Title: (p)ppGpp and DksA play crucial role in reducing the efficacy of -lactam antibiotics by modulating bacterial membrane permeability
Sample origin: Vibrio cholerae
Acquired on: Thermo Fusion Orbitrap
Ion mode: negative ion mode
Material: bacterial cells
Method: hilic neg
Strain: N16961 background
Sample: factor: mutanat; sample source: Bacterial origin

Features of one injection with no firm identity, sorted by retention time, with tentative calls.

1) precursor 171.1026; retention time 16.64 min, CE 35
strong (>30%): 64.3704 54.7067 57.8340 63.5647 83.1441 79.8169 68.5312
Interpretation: Ion formula probably C9H15O3-. This scan alone may not settle the call. Much of the strong signal is not assigned to this ion. The spectrum may be mixed.

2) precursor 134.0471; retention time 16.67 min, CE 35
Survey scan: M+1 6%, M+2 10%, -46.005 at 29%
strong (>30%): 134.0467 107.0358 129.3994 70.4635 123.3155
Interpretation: The ion is C5H4N5-. This scan alone may not settle the call.

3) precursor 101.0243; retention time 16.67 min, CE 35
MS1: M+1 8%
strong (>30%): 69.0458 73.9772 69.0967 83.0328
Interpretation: The ion is C4H5O3-. This scan alone may not settle the call. Much of the strong signal is not assigned to this ion.

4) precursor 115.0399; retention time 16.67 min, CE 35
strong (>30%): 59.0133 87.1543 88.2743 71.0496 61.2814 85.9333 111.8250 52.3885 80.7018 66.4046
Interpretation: Ion formula probably C5H7O3-. Much of the strong signal is not assigned to this ion. The spectrum may be mixed.

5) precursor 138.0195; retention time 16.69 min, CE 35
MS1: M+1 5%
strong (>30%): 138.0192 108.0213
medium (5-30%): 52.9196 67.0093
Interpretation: C6H4NO3-; most likely C6H5NO3 as [M-H]-. No structure assigned.

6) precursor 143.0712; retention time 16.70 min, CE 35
strong (>30%): 59.0135 [C2H3O2- (loss of C5H8O)]
weak (<5%): 80.9164
Interpretation: C7H11O3-; most likely C7H12O3 as [M-H]-. No structure assigned. The spectrum may be mixed.

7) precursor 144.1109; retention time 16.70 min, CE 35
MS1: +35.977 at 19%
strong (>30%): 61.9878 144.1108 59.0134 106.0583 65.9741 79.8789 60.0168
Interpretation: Ion formula probably C8H15O2-. What was isolated is the M+1 isotope of that ion.

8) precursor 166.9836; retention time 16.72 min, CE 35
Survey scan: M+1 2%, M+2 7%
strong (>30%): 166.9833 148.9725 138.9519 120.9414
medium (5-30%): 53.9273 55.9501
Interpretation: Likely inorganic or metal-containing ion.
